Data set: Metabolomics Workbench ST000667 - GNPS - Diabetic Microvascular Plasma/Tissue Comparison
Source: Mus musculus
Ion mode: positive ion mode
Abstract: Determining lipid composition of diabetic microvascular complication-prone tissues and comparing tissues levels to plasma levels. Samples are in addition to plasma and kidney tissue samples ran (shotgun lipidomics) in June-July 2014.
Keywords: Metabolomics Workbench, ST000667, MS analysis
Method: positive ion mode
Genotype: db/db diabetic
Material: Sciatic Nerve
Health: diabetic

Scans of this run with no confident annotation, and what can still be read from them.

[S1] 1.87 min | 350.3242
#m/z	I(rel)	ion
57.0720	43
71.0886	58
85.1027	42
89.0603	68
133.0857	47
151.0974	220	C6H15O4+ (C13H29N lost)
333.2998	1000	C19H41O4+ (NH3 lost)
350.3245	225	precursor
Result: Tentatively 2-[2-(2-tridecoxyethoxy)ethoxy]ethanol, CCCCCCCCCCCCCOCCOCCOCCO or a related isomer (C19H40O4, [M+NH4]+).
Ranked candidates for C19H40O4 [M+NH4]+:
  2-[2-(2-tridecoxyethoxy)ethoxy]ethanol, CCCCCCCCCCCCCOCCOCCOCCO: 35%
  2-[2-[2-(11-methyldodecoxy)ethoxy]ethoxy]ethanol, CC(C)CCCCCCCCCCOCCOCCOCCO: 5%
  not listed: 60%

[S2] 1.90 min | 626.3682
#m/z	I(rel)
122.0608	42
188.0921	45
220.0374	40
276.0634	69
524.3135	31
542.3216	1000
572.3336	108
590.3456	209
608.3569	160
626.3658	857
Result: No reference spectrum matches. Ranked ion formulas (unconfirmed): C36H52NO8+, score 0.51. Under C36H52NO8+: peaks explained: 608.3569 C36H50NO7+, 590.3456 C36H48NO6+, 188.0921 C8H14NO4+, 122.0608 C7H8NO+.

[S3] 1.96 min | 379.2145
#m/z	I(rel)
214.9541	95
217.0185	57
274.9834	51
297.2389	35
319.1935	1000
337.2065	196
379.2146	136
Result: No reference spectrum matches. Formula: undetermined. Neutral losses: C2H2O to 337.2065, C2H4O2 to 319.1935.

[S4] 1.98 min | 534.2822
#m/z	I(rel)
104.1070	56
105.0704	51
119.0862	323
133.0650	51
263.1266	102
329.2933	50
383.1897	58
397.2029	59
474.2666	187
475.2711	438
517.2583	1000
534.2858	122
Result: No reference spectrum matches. Formula: undetermined. Neutral losses: NH3 to 517.2583, C2H4O2 to 474.2666. Fragments with one fitting formula: 119.0862 C9H11+, 105.0704 C8H9+, 104.1070 C5H14NO+.

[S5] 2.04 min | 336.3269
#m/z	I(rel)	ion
55.0568	49
69.0738	43
81.0723	62
83.0876	49
95.0872	53
109.1015	50	C8H13+
121.0983	47
123.1202	55
133.0899	44
151.0963	89
301.2913	207	C22H37+ (H2O + NH3 lost)
319.2977	585	C22H39O+ (NH3 lost)
319.3202	51
336.3245	1000	precursor
Result: Best ion formula, uncertain: C22H42NO+. A better scan would help confirm this.

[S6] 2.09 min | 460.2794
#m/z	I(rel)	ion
176.9914	79	C3H7NaO5P+
399.2225	117
417.2367	714	C19H39NaO6P+ (C2H5N lost)
460.2790	1000	precursor
Result: A weak lead: LPE O-16:1, C21H44NO6P, [M+Na]+.

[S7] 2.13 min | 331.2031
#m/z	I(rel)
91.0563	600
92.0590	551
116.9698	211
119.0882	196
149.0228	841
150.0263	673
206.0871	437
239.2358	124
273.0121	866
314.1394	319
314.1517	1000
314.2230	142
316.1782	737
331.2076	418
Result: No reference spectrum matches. Formula: undetermined.

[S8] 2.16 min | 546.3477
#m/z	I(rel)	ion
116.9673	24
146.9827	54	C2H5NaO4P+
195.0359	212
237.0029	18
292.3007	13	C20H38N+
341.3051	111	C21H41O3+
387.2162	25
425.2298	31
443.2402	133
461.2440	18
486.2837	56
487.2798	227	C23H45NaO7P+ (C3H9N lost)
503.2625	21
546.3508	1000	precursor
Result: A weak lead: LPC 18:0 or its isomer PC O-18:0, C26H54NO7P, [M+Na]+.

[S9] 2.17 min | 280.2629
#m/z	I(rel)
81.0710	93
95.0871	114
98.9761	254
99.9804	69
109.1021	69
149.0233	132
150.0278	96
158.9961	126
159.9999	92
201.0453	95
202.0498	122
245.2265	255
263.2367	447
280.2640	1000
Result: Best ion formula, uncertain: C18H34NO+.

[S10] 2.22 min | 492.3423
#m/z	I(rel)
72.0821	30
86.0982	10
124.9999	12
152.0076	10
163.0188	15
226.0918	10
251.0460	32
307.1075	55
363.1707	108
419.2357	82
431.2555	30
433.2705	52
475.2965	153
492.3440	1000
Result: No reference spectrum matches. Formula: undetermined. Neutral losses: C3H9N to 433.2705. Fragments with one fitting formula: 72.0821 C4H10N+.

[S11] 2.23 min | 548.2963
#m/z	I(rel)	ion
119.0864	346	C9H11+
133.0660	70	C9H9O+
263.1274	106	C15H19O4+
397.1985	107	C24H29O5+ (C9H13NO lost)
411.1850	46
489.2841	47
531.2745	1000	C33H39O6+ (NH3 lost)
548.3032	146	precursor
Result: C33H42NO6+; most likely C33H38O6 as [M+NH4]+. No structure assigned.

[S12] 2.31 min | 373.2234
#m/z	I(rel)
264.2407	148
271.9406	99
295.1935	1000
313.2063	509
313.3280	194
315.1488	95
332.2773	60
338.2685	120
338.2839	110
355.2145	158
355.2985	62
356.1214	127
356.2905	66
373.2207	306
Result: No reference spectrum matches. Ranked ion formulas (unconfirmed): C19H34ClN2O3+, score 0.08. Neutral losses: H2O to 355.2145, C2H4O2 to 313.2063.

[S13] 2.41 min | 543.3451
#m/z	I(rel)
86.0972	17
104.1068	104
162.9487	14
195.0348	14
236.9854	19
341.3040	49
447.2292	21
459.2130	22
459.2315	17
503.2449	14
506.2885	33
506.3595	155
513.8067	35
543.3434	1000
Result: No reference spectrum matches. Formula: undetermined. Fragments with one fitting formula: 104.1068 C5H14NO+, 86.0972 C5H12N+. Often a marker: 104.1068 (choline); isomers are possible.

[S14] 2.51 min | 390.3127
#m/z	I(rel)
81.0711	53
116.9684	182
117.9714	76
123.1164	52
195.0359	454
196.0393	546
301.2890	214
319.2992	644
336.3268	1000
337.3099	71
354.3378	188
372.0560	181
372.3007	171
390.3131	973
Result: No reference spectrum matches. Formula: undetermined. Neutral losses: HCl to 354.3378. Fragments with one fitting formula: 81.0711 C6H9+.

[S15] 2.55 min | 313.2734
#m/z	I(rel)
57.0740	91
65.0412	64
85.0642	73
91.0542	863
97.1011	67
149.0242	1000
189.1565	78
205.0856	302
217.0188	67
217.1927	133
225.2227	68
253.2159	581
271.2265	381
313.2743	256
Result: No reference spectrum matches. Formula: undetermined. Fragments with one fitting formula: 97.1011 C7H13+, 91.0542 C7H7+. Often a marker: 91.0542 (benzyl or tropylium); isomers are possible.

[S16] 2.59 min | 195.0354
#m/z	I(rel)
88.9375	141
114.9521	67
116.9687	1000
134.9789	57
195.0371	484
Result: Reads as inorganic or metal-containing ion.

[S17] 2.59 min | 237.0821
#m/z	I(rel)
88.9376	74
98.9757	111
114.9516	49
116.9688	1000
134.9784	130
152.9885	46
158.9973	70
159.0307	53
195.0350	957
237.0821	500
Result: Reads as calcium adduct ion (CaC8H21O3S+).

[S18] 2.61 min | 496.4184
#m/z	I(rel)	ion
89.0613	68
133.0847	98
177.1101	46
184.0715	29
283.1743	228	C12H27O7+
283.1893	53
285.2756	21
329.3039	21
331.3120	16
393.2940	61
452.3634	109
479.3918	533	C26H55O7+ (NH3 lost)
496.4188	1000	precursor
Result: C26H58NO7+; most likely C26H54O7 as [M+NH4]+. No structure assigned. A better scan would help confirm this.
Ranked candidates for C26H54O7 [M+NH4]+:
  3,6,9,12,15,18-Hexaoxadotriacontan-1-ol, CCCCCCCCCCCCCCOCCOCCOCCOCCOCCOCCO: 43%
  CCCCCCCCCCCCC(C)OCCOCCOCCOCCOCCOCCO (in silico): 5%
  not listed: 52%

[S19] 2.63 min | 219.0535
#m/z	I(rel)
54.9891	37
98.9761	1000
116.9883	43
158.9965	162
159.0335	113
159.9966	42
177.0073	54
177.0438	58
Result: Reads as metal adduct ion.

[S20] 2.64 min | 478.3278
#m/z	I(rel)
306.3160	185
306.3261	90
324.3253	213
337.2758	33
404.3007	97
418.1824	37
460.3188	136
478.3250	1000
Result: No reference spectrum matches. Ranked ion formulas (unconfirmed): C24H49NO6P+, score 0.81. The first would be C24H48NO6P as [M+H]+. Under C24H49NO6P+: assigned ions: 460.3188 C24H47NO5P+, 337.2758 C21H37O3+, 324.3253 C21H42NO+, 306.3160 C21H40N+. Neutral losses: H2O to 460.3188.

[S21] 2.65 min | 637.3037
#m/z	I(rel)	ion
337.0232	56
393.0858	62	C15H23O8P2+
469.1154	35	C21H27O8P2+ (C12H24 lost)
525.1795	184	C25H35O8P2+ (C8H16 lost)
581.2412	605	C29H43O8P2+ (C4H8 lost)
637.3029	1000	precursor
Result: Best ion formula, uncertain: C33H51O8P2+. Another ion of the same compound would help confirm this.

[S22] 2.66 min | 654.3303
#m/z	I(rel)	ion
337.0236	31
393.0861	37
525.1782	128	C25H35O8P2+ (C8H19N lost)
581.2408	437	C29H43O8P2+ (C4H11N lost)
637.3024	1000	C33H51O8P2+ (NH3 lost)
654.3292	153	precursor
Result: Best ion formula, uncertain: C33H54NO8P2+.
Ranked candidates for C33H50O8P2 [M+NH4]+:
  CC(C)(C)c1ccc(OP2(=O)OCC3(CO2)COP(=O)(Oc2ccc(C(C)(C)C)cc2C(C)(C)C)OC3)c(C(C)(C)C)c1: 38%
  not listed: 62%

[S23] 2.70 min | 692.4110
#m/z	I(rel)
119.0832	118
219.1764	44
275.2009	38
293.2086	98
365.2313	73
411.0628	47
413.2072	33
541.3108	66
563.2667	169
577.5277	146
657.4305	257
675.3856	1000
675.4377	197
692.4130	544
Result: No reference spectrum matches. Ranked ion formulas (unconfirmed): C39H59NNaO8+, score 0.09. Neutral losses: NH3 to 675.3856.

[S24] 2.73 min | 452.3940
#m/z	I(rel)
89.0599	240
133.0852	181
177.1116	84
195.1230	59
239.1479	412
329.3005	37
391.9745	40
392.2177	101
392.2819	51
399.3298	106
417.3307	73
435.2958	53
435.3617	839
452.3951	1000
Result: Composition C24H54NO6+; not identified further. A better scan would help confirm this.

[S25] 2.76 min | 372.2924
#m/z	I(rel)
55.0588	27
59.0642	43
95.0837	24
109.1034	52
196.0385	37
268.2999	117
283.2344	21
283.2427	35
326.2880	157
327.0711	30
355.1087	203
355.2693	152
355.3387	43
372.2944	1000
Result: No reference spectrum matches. Formula: undetermined. Neutral losses: NH3 to 355.2693, CH2O2 to 326.2880.

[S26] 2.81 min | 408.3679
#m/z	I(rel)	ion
89.0609	80
133.0860	120
149.0184	56
167.0359	36
177.1110	44
195.0336	55
195.1236	194	C8H19O5+
320.2986	144
334.3109	63
348.2415	54
391.2823	49
391.3409	1000	C22H47O5+ (NH3 lost)
408.3656	231	precursor
Result: Tentatively 2-[2-[2-(2-tetradecoxyethoxy)ethoxy]ethoxy]ethanol, CCCCCCCCCCCCCCOCCOCCOCCOCCO or a related isomer (C22H46O5, [M+NH4]+). Class: Organooxygen compounds.
Ranked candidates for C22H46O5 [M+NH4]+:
  2-[2-[2-(2-tetradecoxyethoxy)ethoxy]ethoxy]ethanol, CCCCCCCCCCCCCCOCCOCCOCCOCCO: 58%
  not listed: 42%

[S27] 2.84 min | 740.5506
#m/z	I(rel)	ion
133.0873	20	C6H13O3+
308.2846	12
309.2792	335	C20H37O2+
353.3151	19
610.3052	14
617.1966	14
620.2061	14
636.2432	14
678.1729	22
678.3254	14
680.1663	22
723.5101	47
723.5338	49
740.5477	1000	precursor
Result: C38H78NO12+; most likely C38H74O12 as [M+NH4]+. No structure assigned. Class: Fatty Acyls. A better scan would help confirm this.
Ranked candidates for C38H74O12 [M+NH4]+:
  CCCCCCCCC=CCCCCCCCC(=O)OCCOCCOCCOCCOCCOCCOCCOCCOCCOCCO (in silico): 15%
  not listed: 85%

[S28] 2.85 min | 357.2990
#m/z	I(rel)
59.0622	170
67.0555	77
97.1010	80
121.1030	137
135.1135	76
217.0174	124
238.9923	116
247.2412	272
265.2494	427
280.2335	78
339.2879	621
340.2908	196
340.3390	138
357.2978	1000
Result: C21H41O4+; most likely C21H40O4 as [M+H]+. No structure assigned.

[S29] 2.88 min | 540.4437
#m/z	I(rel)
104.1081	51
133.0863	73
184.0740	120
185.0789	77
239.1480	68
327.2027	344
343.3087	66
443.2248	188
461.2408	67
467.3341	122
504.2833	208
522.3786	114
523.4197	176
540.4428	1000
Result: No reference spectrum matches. Formula: undetermined. Neutral losses: NH3 to 523.4197. Fragments with one fitting formula: 104.1081 C5H14NO+.
